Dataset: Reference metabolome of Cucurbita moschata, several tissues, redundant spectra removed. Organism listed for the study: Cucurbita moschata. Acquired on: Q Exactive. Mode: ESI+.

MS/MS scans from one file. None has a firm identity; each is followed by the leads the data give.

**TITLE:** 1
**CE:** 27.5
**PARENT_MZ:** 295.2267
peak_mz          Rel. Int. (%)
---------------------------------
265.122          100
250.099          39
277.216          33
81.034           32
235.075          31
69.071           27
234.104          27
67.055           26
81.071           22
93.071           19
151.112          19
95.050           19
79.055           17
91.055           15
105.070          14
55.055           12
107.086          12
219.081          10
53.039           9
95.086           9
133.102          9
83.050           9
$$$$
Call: Losses from the precursor: H2O to 277.216. Fragments with one fitting formula: 151.112 C10H15O+, 133.102 C10H13+, 107.086 C8H11+, 105.070 C8H9+, 95.086 C7H11+, 95.050 C6H7O+, 93.071 C7H9+, 91.055 C7H7+, 83.050 C5H7O+, 81.034 C5H5O+.

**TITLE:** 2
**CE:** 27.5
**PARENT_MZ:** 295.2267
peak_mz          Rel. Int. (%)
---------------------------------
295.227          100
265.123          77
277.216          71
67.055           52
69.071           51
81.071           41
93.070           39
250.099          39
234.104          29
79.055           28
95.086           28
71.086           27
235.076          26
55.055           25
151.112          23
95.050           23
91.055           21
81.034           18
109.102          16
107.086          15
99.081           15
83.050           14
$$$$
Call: Likely formula C18H30O3 ([M+H]+, ion C18H31O3+).
Peaks:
  m/z 55.055 C4H7+
  m/z 67.055 C5H7+
  m/z 69.071 C5H9+
  m/z 71.086 C5H11+
  m/z 79.055 C6H7+
  m/z 81.034 C5H5O+
  m/z 81.071 C6H9+
  m/z 83.050 C5H7O+
  m/z 91.055 C7H7+
  m/z 93.070 C7H9+
  m/z 95.050 C6H7O+
  m/z 95.086 C7H11+
  m/z 99.081 C6H11O+
  m/z 107.086 C8H11+
  m/z 109.102 C8H13+
  m/z 151.112 C10H15O+
  m/z 277.216 C18H29O2+ (H2O lost)
  m/z 295.227 C18H31O3+ precursor

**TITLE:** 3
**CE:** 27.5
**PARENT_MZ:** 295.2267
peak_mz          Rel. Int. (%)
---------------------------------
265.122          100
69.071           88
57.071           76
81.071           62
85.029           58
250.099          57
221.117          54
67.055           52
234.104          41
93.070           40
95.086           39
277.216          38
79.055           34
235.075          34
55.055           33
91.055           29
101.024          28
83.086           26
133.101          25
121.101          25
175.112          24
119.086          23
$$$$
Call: Composition C18H31O3+; not identified further.
Peaks:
  m/z 55.055 C4H7+
  m/z 57.071 C4H9+
  m/z 67.055 C5H7+
  m/z 69.071 C5H9+
  m/z 79.055 C6H7+
  m/z 81.071 C6H9+
  m/z 83.086 C6H11+
  m/z 85.029 C4H5O2+
  m/z 91.055 C7H7+
  m/z 93.070 C7H9+
  m/z 95.086 C7H11+
  m/z 101.024 C4H5O3+
  m/z 119.086 C9H11+
  m/z 121.101 C9H13+
  m/z 133.101 C10H13+
  m/z 277.216 C18H29O2+ (H2O lost)

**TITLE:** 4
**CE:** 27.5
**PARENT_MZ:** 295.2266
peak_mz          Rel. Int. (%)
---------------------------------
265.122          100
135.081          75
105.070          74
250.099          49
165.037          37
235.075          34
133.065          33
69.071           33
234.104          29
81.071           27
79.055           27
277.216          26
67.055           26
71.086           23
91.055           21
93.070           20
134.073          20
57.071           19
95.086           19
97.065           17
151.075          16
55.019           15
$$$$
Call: Likely formula C18H30O3 ([M+H]+, ion C18H31O3+).
Peaks:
  m/z 55.019 C3H3O+
  m/z 57.071 C4H9+
  m/z 67.055 C5H7+
  m/z 69.071 C5H9+
  m/z 71.086 C5H11+
  m/z 79.055 C6H7+
  m/z 81.071 C6H9+
  m/z 91.055 C7H7+
  m/z 93.070 C7H9+
  m/z 95.086 C7H11+
  m/z 97.065 C6H9O+
  m/z 105.070 C8H9+
  m/z 133.065 C9H9O+
  m/z 134.073 C9H10O+•
  m/z 135.081 C9H11O+
  m/z 151.075 C9H11O2+

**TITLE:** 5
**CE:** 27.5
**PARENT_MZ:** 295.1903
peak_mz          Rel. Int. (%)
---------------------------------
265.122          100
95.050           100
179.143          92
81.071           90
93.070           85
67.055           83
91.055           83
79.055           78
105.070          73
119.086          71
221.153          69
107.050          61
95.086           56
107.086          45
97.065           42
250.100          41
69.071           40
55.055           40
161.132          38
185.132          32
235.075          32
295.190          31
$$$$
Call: Composition C17H27O4+; not identified further.
Peaks:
  m/z 55.055 C4H7+
  m/z 67.055 C5H7+
  m/z 69.071 C5H9+
  m/z 79.055 C6H7+
  m/z 81.071 C6H9+
  m/z 91.055 C7H7+
  m/z 93.070 C7H9+
  m/z 95.050 C6H7O+
  m/z 95.086 C7H11+
  m/z 97.065 C6H9O+
  m/z 105.070 C8H9+
  m/z 107.050 C7H7O+
  m/z 107.086 C8H11+
  m/z 119.086 C9H11+
  m/z 161.132 C12H17+
  m/z 179.143 C12H19O+
  m/z 185.132 C14H17+
  m/z 221.153 C14H21O2+ (C3H6O2 lost)
  m/z 295.190 C17H27O4+ precursor

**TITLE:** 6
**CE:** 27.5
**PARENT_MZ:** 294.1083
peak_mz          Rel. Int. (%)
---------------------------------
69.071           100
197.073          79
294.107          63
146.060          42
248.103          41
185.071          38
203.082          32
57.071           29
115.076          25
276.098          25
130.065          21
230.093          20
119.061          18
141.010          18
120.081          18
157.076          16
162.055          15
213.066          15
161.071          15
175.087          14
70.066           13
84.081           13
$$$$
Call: Losses from the precursor: H2O to 276.098, CH2O2 to 248.103, CH2O2 + H2O to 230.093. Fragments with one fitting formula: 161.071 C9H9N2O+, 146.060 C9H8NO+, 130.065 C9H8N+, 120.081 C8H10N+, 119.061 C7H7N2+, 115.076 C6H11O2+, 84.081 C5H10N+. Commonly read as 130.065 (indole methylene), 120.081 (phenylalanine immonium), though other structures fit.

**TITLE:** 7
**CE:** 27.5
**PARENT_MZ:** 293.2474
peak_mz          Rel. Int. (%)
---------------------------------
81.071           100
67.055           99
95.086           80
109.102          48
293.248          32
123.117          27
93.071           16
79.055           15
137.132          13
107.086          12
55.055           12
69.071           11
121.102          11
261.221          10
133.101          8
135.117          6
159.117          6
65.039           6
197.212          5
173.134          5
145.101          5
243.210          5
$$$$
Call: A weak lead: FA 18:3 methyl ester, C19H32O2, [M+H]+.
Peaks:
  m/z 55.055 C4H7+
  m/z 65.039 C5H5+
  m/z 67.055 C5H7+
  m/z 69.071 C5H9+
  m/z 79.055 C6H7+
  m/z 81.071 C6H9+
  m/z 93.071 C7H9+
  m/z 95.086 C7H11+
  m/z 107.086 C8H11+
  m/z 109.102 C8H13+
  m/z 121.102 C9H13+
  m/z 123.117 C9H15+
  m/z 133.101 C10H13+
  m/z 135.117 C10H15+
  m/z 137.132 C10H17+
  m/z 145.101 C11H13+
  m/z 159.117 C12H15+
  m/z 261.221 C18H29O+ (CH4O lost)
  m/z 293.248 C19H33O2+ precursor

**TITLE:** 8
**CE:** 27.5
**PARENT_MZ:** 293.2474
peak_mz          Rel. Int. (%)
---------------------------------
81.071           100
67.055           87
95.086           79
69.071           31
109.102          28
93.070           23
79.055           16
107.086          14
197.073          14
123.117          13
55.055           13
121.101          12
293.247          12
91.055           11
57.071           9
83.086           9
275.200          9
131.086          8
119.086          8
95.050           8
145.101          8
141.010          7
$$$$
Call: A weak lead: FA 18:3 methyl ester, C19H32O2, [M+H]+.
Peaks:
  m/z 55.055 C4H7+
  m/z 57.071 C4H9+
  m/z 67.055 C5H7+
  m/z 69.071 C5H9+
  m/z 79.055 C6H7+
  m/z 81.071 C6H9+
  m/z 83.086 C6H11+
  m/z 91.055 C7H7+
  m/z 93.070 C7H9+
  m/z 95.050 C6H7O+
  m/z 95.086 C7H11+
  m/z 107.086 C8H11+
  m/z 109.102 C8H13+
  m/z 119.086 C9H11+
  m/z 121.101 C9H13+
  m/z 123.117 C9H15+
  m/z 131.086 C10H11+
  m/z 145.101 C11H13+
  m/z 293.247 C19H33O2+ precursor

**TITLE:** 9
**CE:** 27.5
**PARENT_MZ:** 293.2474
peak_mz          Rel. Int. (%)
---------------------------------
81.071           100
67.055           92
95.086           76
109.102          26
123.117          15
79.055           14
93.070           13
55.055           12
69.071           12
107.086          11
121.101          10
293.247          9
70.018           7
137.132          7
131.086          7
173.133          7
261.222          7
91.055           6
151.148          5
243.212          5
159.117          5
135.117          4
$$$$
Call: A weak lead: FA 18:3 methyl ester, C19H32O2, [M+H]+.
Peaks:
  m/z 55.055 C4H7+
  m/z 67.055 C5H7+
  m/z 69.071 C5H9+
  m/z 79.055 C6H7+
  m/z 81.071 C6H9+
  m/z 91.055 C7H7+
  m/z 93.070 C7H9+
  m/z 95.086 C7H11+
  m/z 107.086 C8H11+
  m/z 109.102 C8H13+
  m/z 121.101 C9H13+
  m/z 123.117 C9H15+
  m/z 131.086 C10H11+
  m/z 135.117 C10H15+
  m/z 137.132 C10H17+
  m/z 151.148 C11H19+
  m/z 159.117 C12H15+
  m/z 243.212 C18H27+ (CH6O2 lost)
  m/z 261.222 C18H29O+ (CH4O lost)
  m/z 293.247 C19H33O2+ precursor

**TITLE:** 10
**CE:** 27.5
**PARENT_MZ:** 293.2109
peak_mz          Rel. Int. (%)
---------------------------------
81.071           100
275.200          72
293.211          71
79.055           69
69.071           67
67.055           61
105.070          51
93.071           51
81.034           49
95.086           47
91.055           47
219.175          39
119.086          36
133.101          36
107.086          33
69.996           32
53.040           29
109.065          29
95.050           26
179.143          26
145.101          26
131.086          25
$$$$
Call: Likely formula C18H28O3 ([M+H]+, ion C18H29O3+). Class: Fatty Acyls.
Peaks:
  m/z 53.040 C4H5+
  m/z 67.055 C5H7+
  m/z 69.071 C5H9+
  m/z 79.055 C6H7+
  m/z 81.034 C5H5O+
  m/z 81.071 C6H9+
  m/z 91.055 C7H7+
  m/z 93.071 C7H9+
  m/z 95.050 C6H7O+
  m/z 95.086 C7H11+
  m/z 105.070 C8H9+
  m/z 107.086 C8H11+
  m/z 109.065 C7H9O+
  m/z 119.086 C9H11+
  m/z 131.086 C10H11+
  m/z 133.101 C10H13+
  m/z 145.101 C11H13+
  m/z 179.143 C12H19O+
  m/z 219.175 C15H23O+ (C3H6O2 lost)
  m/z 293.211 C18H29O3+ precursor

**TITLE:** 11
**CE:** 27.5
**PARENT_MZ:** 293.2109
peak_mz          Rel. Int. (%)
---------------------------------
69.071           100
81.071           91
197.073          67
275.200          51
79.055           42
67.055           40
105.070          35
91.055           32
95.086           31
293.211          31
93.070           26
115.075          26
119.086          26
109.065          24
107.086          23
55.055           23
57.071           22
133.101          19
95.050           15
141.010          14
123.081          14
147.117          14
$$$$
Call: Likely formula C18H28O3 ([M+H]+, ion C18H29O3+). Class: Fatty Acyls.
Peaks:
  m/z 55.055 C4H7+
  m/z 57.071 C4H9+
  m/z 67.055 C5H7+
  m/z 69.071 C5H9+
  m/z 79.055 C6H7+
  m/z 81.071 C6H9+
  m/z 91.055 C7H7+
  m/z 93.070 C7H9+
  m/z 95.050 C6H7O+
  m/z 95.086 C7H11+
  m/z 105.070 C8H9+
  m/z 107.086 C8H11+
  m/z 109.065 C7H9O+
  m/z 115.075 C6H11O2+
  m/z 119.086 C9H11+
  m/z 123.081 C8H11O+
  m/z 133.101 C10H13+
  m/z 147.117 C11H15+
  m/z 275.200 C18H27O2+ (H2O lost)
  m/z 293.211 C18H29O3+ precursor

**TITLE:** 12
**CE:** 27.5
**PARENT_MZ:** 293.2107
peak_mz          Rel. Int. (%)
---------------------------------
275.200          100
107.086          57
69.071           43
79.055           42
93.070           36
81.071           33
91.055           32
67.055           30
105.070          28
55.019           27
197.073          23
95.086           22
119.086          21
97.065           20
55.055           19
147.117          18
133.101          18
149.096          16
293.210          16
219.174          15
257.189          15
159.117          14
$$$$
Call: Composition C18H29O3+; not identified further.
Peaks:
  m/z 55.019 C3H3O+
  m/z 55.055 C4H7+
  m/z 67.055 C5H7+
  m/z 69.071 C5H9+
  m/z 79.055 C6H7+
  m/z 81.071 C6H9+
  m/z 91.055 C7H7+
  m/z 93.070 C7H9+
  m/z 95.086 C7H11+
  m/z 97.065 C6H9O+
  m/z 105.070 C8H9+
  m/z 107.086 C8H11+
  m/z 119.086 C9H11+
  m/z 133.101 C10H13+
  m/z 147.117 C11H15+
  m/z 149.096 C10H13O+
  m/z 159.117 C12H15+
  m/z 219.174 C15H23O+ (C3H6O2 lost)
  m/z 293.210 C18H29O3+ precursor

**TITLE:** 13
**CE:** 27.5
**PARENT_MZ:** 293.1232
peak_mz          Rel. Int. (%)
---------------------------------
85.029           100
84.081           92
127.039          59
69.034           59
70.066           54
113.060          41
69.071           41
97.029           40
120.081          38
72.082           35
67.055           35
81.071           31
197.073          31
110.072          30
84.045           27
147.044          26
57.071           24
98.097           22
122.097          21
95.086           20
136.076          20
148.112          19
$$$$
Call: Losses from the precursor: C6H12O6 to 113.060. Fragments with one fitting formula: 136.076 C8H10NO+, 127.039 C6H7O3+, 122.097 C8H12N+, 120.081 C8H10N+, 113.060 C6H9O2+, 110.072 C5H8N3+, 98.097 C6H12N+, 97.029 C5H5O2+, 95.086 C7H11+, 85.029 C4H5O2+, 84.081 C5H10N+, 84.045 C4H6NO+, 81.071 C6H9+. Commonly read as 136.076 (tyrosine immonium), 120.081 (phenylalanine immonium), 110.072 (histidine immonium), though other structures fit.

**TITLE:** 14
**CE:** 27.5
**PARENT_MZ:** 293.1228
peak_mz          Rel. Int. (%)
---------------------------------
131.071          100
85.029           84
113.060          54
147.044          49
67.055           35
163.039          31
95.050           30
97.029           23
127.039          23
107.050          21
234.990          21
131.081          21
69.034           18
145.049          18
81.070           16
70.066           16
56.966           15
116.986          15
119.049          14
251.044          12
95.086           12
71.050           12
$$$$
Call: Losses from the precursor: C6H10O5 to 131.071, C6H12O6 to 113.060. Fragments with one fitting formula: 131.081 C5H11N2O2+, 131.071 C6H11O3+, 127.039 C6H7O3+, 113.060 C6H9O2+, 107.050 C7H7O+, 97.029 C5H5O2+, 95.086 C7H11+, 95.050 C6H7O+, 85.029 C4H5O2+, 81.070 C6H9+, 70.066 C4H8N+, 69.034 C4H5O+. Commonly read as 70.066 (proline immonium), though other structures fit.

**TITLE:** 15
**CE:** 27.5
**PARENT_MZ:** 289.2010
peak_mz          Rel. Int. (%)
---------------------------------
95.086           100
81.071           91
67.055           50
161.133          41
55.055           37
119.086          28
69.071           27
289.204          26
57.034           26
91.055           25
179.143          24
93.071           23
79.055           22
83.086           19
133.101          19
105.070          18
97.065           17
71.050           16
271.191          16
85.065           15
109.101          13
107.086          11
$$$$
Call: Likely formula C15H28O5 ([M+H]+, ion C15H29O5+).
Peaks:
  m/z 55.055 C4H7+
  m/z 57.034 C3H5O+
  m/z 67.055 C5H7+
  m/z 69.071 C5H9+
  m/z 71.050 C4H7O+
  m/z 79.055 C6H7+
  m/z 81.071 C6H9+
  m/z 83.086 C6H11+
  m/z 85.065 C5H9O+
  m/z 91.055 C7H7+
  m/z 93.071 C7H9+
  m/z 95.086 C7H11+
  m/z 97.065 C6H9O+
  m/z 105.070 C8H9+
  m/z 107.086 C8H11+
  m/z 109.101 C8H13+
  m/z 119.086 C9H11+
  m/z 133.101 C10H13+
  m/z 161.133 C12H17+
  m/z 179.143 C12H19O+
  m/z 271.191 C15H27O4+ (H2O lost)
  m/z 289.204 C15H29O5+ precursor

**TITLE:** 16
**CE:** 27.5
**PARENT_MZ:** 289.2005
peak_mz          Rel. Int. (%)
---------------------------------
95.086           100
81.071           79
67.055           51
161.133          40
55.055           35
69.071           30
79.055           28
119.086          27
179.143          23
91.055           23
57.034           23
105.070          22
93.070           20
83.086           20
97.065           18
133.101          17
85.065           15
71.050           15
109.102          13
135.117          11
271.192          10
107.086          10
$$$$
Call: Likely formula C15H28O5 ([M+H]+, ion C15H29O5+).
Peaks:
  m/z 55.055 C4H7+
  m/z 57.034 C3H5O+
  m/z 67.055 C5H7+
  m/z 69.071 C5H9+
  m/z 71.050 C4H7O+
  m/z 79.055 C6H7+
  m/z 81.071 C6H9+
  m/z 83.086 C6H11+
  m/z 85.065 C5H9O+
  m/z 91.055 C7H7+
  m/z 93.070 C7H9+
  m/z 95.086 C7H11+
  m/z 97.065 C6H9O+
  m/z 105.070 C8H9+
  m/z 107.086 C8H11+
  m/z 109.102 C8H13+
  m/z 119.086 C9H11+
  m/z 133.101 C10H13+
  m/z 135.117 C10H15+
  m/z 161.133 C12H17+
  m/z 179.143 C12H19O+

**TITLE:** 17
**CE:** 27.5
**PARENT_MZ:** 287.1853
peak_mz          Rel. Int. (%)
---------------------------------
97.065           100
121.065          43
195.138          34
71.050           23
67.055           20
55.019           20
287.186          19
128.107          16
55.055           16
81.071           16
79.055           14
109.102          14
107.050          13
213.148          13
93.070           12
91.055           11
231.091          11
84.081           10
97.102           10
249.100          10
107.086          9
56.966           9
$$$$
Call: Fragments with one fitting formula: 128.107 C7H14NO+, 109.102 C8H13+, 107.086 C8H11+, 97.102 C7H13+, 97.065 C6H9O+, 93.070 C7H9+, 84.081 C5H10N+, 81.071 C6H9+.

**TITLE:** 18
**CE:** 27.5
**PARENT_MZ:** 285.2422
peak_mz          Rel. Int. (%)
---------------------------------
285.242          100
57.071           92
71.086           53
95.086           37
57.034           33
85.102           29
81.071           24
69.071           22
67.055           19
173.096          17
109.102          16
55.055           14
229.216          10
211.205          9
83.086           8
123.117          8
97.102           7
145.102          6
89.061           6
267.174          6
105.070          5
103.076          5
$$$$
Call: A weak lead: MG 14:0, C17H34O4, [M+H-H2O]+.
Peaks:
  m/z 55.055 C4H7+
  m/z 57.034 C3H5O+
  m/z 57.071 C4H9+
  m/z 67.055 C5H7+
  m/z 69.071 C5H9+
  m/z 71.086 C5H11+
  m/z 81.071 C6H9+
  m/z 83.086 C6H11+
  m/z 85.102 C6H13+
  m/z 95.086 C7H11+
  m/z 97.102 C7H13+
  m/z 103.076 C5H11O2+
  m/z 105.070 C8H9+
  m/z 109.102 C8H13+
  m/z 123.117 C9H15+
  m/z 145.102 C11H13+
  m/z 211.205 C14H27O+ (C3H6O2 lost)
  m/z 229.216 C14H29O2+ (C3H4O lost)
  m/z 285.242 C17H33O3+ precursor

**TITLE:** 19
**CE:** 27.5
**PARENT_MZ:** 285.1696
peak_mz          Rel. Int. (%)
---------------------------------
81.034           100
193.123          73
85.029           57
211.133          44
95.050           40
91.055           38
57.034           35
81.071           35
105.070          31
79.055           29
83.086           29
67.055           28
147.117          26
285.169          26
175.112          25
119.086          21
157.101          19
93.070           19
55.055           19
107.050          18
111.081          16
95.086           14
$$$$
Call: Likely formula C15H24O5 ([M+H]+, ion C15H25O5+).
Peaks:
  m/z 55.055 C4H7+
  m/z 57.034 C3H5O+
  m/z 67.055 C5H7+
  m/z 79.055 C6H7+
  m/z 81.034 C5H5O+
  m/z 81.071 C6H9+
  m/z 83.086 C6H11+
  m/z 85.029 C4H5O2+
  m/z 91.055 C7H7+
  m/z 93.070 C7H9+
  m/z 95.050 C6H7O+
  m/z 95.086 C7H11+
  m/z 105.070 C8H9+
  m/z 107.050 C7H7O+
  m/z 111.081 C7H11O+
  m/z 119.086 C9H11+
  m/z 147.117 C11H15+
  m/z 157.101 C12H13+
  m/z 175.112 C12H15O+
  m/z 193.123 C12H17O2+ (C3H8O3 lost)
  m/z 211.133 C12H19O3+ (C3H6O2 lost)
  m/z 285.169 C15H25O5+ precursor
Candidates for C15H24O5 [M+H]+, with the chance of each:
  11% O=C(CCCCCCCc1ccco1)OCC(O)CO (in silico)
  10% CCC=CCC1C(=O)CCC1CC(=O)OCC(O)CO
  79% none of these

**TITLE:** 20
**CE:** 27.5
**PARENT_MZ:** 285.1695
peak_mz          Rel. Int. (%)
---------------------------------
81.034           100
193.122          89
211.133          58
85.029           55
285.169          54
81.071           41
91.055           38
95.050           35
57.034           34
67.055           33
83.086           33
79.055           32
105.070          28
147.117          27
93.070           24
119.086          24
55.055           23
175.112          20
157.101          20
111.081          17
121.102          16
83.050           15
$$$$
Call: Likely formula C15H24O5 ([M+H]+, ion C15H25O5+). Class: Fatty Acyls.
Peaks:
  m/z 55.055 C4H7+
  m/z 57.034 C3H5O+
  m/z 67.055 C5H7+
  m/z 79.055 C6H7+
  m/z 81.034 C5H5O+
  m/z 81.071 C6H9+
  m/z 83.050 C5H7O+
  m/z 83.086 C6H11+
  m/z 85.029 C4H5O2+
  m/z 91.055 C7H7+
  m/z 93.070 C7H9+
  m/z 95.050 C6H7O+
  m/z 105.070 C8H9+
  m/z 111.081 C7H11O+
  m/z 119.086 C9H11+
  m/z 121.102 C9H13+
  m/z 147.117 C11H15+
  m/z 157.101 C12H13+
  m/z 175.112 C12H15O+
  m/z 193.122 C12H17O2+ (C3H8O3 lost)
  m/z 211.133 C12H19O3+ (C3H6O2 lost)
  m/z 285.169 C15H25O5+ precursor
Candidates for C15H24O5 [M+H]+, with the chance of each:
  11% O=C(CCCCCCCc1ccco1)OCC(O)CO (in silico)
  10% CCC=CCC1C(=O)CCC1CC(=O)OCC(O)CO
  79% none of these

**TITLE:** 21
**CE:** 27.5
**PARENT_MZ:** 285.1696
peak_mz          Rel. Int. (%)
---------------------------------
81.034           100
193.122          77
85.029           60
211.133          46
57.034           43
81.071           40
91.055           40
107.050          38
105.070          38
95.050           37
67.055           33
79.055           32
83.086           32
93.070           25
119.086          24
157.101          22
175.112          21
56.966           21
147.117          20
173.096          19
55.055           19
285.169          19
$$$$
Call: Likely formula C15H24O5 ([M+H]+, ion C15H25O5+). Class: Fatty Acyls.
Peaks:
  m/z 55.055 C4H7+
  m/z 57.034 C3H5O+
  m/z 67.055 C5H7+
  m/z 79.055 C6H7+
  m/z 81.034 C5H5O+
  m/z 81.071 C6H9+
  m/z 83.086 C6H11+
  m/z 85.029 C4H5O2+
  m/z 91.055 C7H7+
  m/z 93.070 C7H9+
  m/z 95.050 C6H7O+
  m/z 105.070 C8H9+
  m/z 107.050 C7H7O+
  m/z 119.086 C9H11+
  m/z 147.117 C11H15+
  m/z 157.101 C12H13+
  m/z 173.096 C12H13O+
  m/z 175.112 C12H15O+
  m/z 193.122 C12H17O2+ (C3H8O3 lost)
  m/z 211.133 C12H19O3+ (C3H6O2 lost)
  m/z 285.169 C15H25O5+ precursor
Candidates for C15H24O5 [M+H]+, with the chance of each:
  11% O=C(CCCCCCCc1ccco1)OCC(O)CO (in silico)
  10% CCC=CCC1C(=O)CCC1CC(=O)OCC(O)CO
  79% none of these

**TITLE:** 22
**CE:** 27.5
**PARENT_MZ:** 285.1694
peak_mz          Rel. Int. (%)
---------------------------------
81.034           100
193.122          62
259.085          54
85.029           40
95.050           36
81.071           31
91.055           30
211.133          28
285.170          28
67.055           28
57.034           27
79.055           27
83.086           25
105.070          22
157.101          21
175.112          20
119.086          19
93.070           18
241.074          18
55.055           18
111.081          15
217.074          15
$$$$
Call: Likely formula C15H24O5 ([M+H]+, ion C15H25O5+).
Peaks:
  m/z 55.055 C4H7+
  m/z 57.034 C3H5O+
  m/z 67.055 C5H7+
  m/z 79.055 C6H7+
  m/z 81.034 C5H5O+
  m/z 81.071 C6H9+
  m/z 83.086 C6H11+
  m/z 85.029 C4H5O2+
  m/z 91.055 C7H7+
  m/z 93.070 C7H9+
  m/z 95.050 C6H7O+
  m/z 105.070 C8H9+
  m/z 111.081 C7H11O+
  m/z 119.086 C9H11+
  m/z 157.101 C12H13+
  m/z 175.112 C12H15O+
  m/z 193.122 C12H17O2+ (C3H8O3 lost)
  m/z 211.133 C12H19O3+ (C3H6O2 lost)
  m/z 285.170 C15H25O5+ precursor
Candidates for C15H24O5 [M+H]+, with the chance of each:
  11% O=C(CCCCCCCc1ccco1)OCC(O)CO (in silico)
  10% CCC=CCC1C(=O)CCC1CC(=O)OCC(O)CO
  79% none of these
